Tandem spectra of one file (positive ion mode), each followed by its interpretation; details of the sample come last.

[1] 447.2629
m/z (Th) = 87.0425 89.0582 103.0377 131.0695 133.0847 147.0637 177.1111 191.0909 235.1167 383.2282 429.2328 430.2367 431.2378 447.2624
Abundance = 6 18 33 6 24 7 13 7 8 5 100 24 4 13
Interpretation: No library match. No confident formula. Small ions: 103.0377 C4H7O3+, 89.0582 C4H9O2+, 87.0425 C4H7O2+. It comes off at 2.6 min.

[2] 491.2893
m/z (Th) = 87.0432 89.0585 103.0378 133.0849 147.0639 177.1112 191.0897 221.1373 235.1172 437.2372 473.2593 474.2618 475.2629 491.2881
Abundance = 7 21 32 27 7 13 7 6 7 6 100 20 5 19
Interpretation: Tentative composition C28H44O5P+. This spectrum alone may not be enough to confirm it. It comes off at 2.7 min.

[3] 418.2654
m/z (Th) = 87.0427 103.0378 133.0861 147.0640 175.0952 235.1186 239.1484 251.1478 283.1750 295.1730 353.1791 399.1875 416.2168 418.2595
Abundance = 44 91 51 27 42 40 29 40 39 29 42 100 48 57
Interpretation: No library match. No confident formula. Small ions: 103.0378 C4H7O3+, 87.0427 C4H7O2+. It comes off at 2.5 min.

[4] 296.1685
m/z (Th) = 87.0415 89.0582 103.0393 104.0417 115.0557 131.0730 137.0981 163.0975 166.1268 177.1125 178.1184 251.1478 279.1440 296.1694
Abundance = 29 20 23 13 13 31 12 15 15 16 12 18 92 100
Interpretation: Tentative composition C15H23N2O4+. The selected precursor is its M+1 isotope peak. It comes off at 2.4 min.

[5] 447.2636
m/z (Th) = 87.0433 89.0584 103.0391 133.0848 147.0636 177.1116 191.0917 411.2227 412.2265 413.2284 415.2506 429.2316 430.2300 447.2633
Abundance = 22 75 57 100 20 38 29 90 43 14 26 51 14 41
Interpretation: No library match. No confident formula. Small ions: 103.0391 C4H7O3+, 89.0584 C4H9O2+, 87.0433 C4H7O2+. It comes off at 2.6 min.

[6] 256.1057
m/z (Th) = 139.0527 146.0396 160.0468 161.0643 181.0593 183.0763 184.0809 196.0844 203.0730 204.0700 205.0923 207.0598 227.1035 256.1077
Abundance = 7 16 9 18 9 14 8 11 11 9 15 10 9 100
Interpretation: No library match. No confident formula. Precursor loses C2H4O2 to 196.0844. It comes off at 2.7 min.

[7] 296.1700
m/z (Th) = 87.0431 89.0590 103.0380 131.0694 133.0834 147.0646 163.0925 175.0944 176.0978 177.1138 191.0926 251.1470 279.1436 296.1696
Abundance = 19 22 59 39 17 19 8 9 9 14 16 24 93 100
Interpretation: Tentatively 1,4,7,10,13,16-hexaoxacyclooctadecan-2-one, O=C1COCCOCCOCCOCCOCCO1 (C12H22O7, [M+NH4]+). (p = 0.51). It comes off at 2.4 min.
Ranked candidates for C12H22O7 [M+NH4]+: 1,4,7,10,13,16-hexaoxacyclooctadecan-2-one, O=C1COCCOCCOCCOCCOCCO1: 0.51 | 2-(1,4,7,10,13-pentaoxacyclopentadec-2-yl)acetic acid, O=C(O)CC1COCCOCCOCCOCCO1: 0.06 | something else: 0.43

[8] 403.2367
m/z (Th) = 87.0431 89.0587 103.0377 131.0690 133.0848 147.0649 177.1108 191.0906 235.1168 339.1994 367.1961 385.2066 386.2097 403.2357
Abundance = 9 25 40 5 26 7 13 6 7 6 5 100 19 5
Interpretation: Likely magnesium adduct ion: MgC14H36N4O6Na+. (p = 0.73). It comes off at 2.5 min.

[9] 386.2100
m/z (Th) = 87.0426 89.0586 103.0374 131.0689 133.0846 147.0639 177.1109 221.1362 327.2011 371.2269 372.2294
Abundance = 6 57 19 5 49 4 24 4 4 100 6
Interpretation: Likely magnesium adduct ion: MgC13H34N2O9+. (p = 0.74). It comes off at 2.5 min.

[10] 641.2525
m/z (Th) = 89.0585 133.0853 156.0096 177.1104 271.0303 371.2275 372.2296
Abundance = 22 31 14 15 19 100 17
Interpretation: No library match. No confident formula. Small ions: 89.0585 C4H9O2+. It comes off at 2.5 min.

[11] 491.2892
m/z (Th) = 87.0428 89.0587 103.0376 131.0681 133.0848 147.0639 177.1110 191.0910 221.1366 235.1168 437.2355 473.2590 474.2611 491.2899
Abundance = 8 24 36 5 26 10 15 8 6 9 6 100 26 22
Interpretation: Tentative composition C28H44O5P+. This spectrum alone may not be enough to confirm it. It comes off at 2.7 min.

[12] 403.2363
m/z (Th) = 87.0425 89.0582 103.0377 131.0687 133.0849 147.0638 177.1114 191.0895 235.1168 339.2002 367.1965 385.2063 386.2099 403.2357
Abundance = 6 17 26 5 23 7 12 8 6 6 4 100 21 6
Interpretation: Likely magnesium adduct ion: MgC14H36N4O6Na+. (p = 0.73). It comes off at 2.5 min.

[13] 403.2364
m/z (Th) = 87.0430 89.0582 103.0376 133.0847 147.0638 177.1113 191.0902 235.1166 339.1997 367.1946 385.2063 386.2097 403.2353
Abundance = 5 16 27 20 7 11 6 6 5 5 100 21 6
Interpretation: Likely magnesium adduct ion: MgC14H36N4O6Na+. (p = 0.73). It comes off at 2.5 min.

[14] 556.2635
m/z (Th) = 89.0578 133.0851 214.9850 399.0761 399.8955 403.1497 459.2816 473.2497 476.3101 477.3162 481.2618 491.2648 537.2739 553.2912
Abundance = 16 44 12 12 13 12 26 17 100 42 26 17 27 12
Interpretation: Tentative composition C20H46NO14S+. This spectrum alone may not be enough to confirm it. It comes off at 2.5 min.

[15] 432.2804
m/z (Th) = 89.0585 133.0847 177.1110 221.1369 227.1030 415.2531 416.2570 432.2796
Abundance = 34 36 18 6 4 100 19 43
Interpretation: Likely Nonaethylene glycol, OCCOCCOCCOCCOCCOCCOCCOCCOCCO (C18H38O10, [M+NH4]+). Likely class: Organooxygen compounds. (p = 0.87). It comes off at 2.6 min.
Ranked candidates for C18H38O10 [M+NH4]+: Nonaethylene glycol, OCCOCCOCCOCCOCCOCCOCCOCCOCCO: 0.87 | something else: 0.13

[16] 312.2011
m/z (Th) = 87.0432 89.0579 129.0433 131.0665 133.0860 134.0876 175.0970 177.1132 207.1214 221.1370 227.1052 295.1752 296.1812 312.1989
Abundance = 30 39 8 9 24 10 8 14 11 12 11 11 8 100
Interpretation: C13H30NO7+; most likely C13H29NO7 as [M+H]+. No structure assigned. It comes off at 2.6 min.

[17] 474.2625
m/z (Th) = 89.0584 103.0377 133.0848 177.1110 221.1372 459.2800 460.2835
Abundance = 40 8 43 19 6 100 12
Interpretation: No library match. No confident formula. Small ions: 103.0377 C4H7O3+, 89.0584 C4H9O2+. It comes off at 2.7 min.

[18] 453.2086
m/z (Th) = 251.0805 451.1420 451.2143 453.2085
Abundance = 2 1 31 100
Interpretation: Tentative composition C18H38KO10+. Another ion of the same compound would help confirm this. It comes off at 2.6 min.

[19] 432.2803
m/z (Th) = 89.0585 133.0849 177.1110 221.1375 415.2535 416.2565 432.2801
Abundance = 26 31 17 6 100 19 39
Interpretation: Likely Nonaethylene glycol, OCCOCCOCCOCCOCCOCCOCCOCCOCCO (C18H38O10, [M+NH4]+). Likely class: Organooxygen compounds. (p = 0.87). It comes off at 2.6 min.
Ranked candidates for C18H38O10 [M+NH4]+: Nonaethylene glycol, OCCOCCOCCOCCOCCOCCOCCOCCOCCO: 0.87 | something else: 0.13

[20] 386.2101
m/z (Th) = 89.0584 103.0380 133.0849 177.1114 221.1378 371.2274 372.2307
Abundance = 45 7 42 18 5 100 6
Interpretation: Likely magnesium adduct ion: MgC13H34N2O9+. This scan alone may not settle the call. (p = 0.73). It comes off at 2.5 min.

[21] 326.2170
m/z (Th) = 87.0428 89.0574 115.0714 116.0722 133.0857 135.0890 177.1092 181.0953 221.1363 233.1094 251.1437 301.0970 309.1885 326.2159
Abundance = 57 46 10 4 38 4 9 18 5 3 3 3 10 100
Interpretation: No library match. No confident formula. Precursor loses NH3 to 309.1885. Small ions: 87.0428 C4H7O2+. It comes off at 2.6 min.

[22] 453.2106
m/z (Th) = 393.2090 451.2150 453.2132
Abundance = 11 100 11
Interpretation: Tentative composition C18H38KO10+. Another ion of the same compound would help confirm this. Some main peaks are unassigned, so the spectrum may be mixed. It comes off at 2.6 min.

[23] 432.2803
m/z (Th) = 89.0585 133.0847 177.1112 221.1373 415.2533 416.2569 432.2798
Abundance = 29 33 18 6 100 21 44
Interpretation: Likely Nonaethylene glycol, OCCOCCOCCOCCOCCOCCOCCOCCOCCO (C18H38O10, [M+NH4]+). Likely class: Organooxygen compounds. (p = 0.87). It comes off at 2.6 min.
Ranked candidates for C18H38O10 [M+NH4]+: Nonaethylene glycol, OCCOCCOCCOCCOCCOCCOCCOCCOCCO: 0.87 | something else: 0.13

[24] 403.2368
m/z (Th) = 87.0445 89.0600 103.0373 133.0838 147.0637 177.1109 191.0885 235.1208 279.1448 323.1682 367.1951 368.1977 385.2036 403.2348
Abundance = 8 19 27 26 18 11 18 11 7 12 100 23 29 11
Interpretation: Reads as metal adduct ion. (p = 0.55). It comes off at 2.4 min.

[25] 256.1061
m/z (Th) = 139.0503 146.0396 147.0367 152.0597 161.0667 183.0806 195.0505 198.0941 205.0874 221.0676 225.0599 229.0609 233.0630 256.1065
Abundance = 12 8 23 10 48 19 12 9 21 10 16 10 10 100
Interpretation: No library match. No confident formula. Precursor loses H2O + NH3 to 221.0676. It comes off at 2.7 min.

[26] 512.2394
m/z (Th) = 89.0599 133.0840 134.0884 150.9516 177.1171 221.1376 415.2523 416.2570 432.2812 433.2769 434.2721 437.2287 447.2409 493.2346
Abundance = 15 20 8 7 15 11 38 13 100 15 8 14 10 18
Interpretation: Tentative composition C18H42NO13S+. This scan alone may not settle the call. It comes off at 2.4 min.

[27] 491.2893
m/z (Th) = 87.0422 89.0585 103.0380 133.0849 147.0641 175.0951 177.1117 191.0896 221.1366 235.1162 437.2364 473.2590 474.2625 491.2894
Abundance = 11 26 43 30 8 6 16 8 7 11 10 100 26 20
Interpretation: Tentative composition C28H44O5P+. This spectrum alone may not be enough to confirm it. It comes off at 2.7 min.

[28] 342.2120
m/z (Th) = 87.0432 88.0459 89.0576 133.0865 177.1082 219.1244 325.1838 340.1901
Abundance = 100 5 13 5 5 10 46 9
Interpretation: Tentative composition C14H32NO8+. (p = 0.58). It comes off at 2.7 min.
Ranked candidates: formylmethyl hexaethylene glycol, O=CCOCCOCCOCCOCCOCCOCCO as [M+NH4]+: 0.38 | COC(COCCOCCO)NC(COCCOCCO)OC as [M+H]+: 0.04 | something else: 0.58

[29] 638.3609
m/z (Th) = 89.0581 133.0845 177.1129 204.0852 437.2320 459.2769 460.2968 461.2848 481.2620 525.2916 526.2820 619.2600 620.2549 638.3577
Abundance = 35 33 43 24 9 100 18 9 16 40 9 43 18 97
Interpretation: Tentative composition C26H56NO16+. Likely class: Organooxygen compounds. This scan alone may not settle the call. (p = 0.89). It comes off at 2.5 min.

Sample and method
Sample origin: Homo sapiens
Instrument: maXis
Study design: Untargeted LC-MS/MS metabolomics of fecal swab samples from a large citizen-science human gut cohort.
Material: feces
Clinical group: unhealthy (not otherwise specified)
Extract: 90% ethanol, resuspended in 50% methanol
Data set: AmericanGut3K dataset
Keywords: Fecal
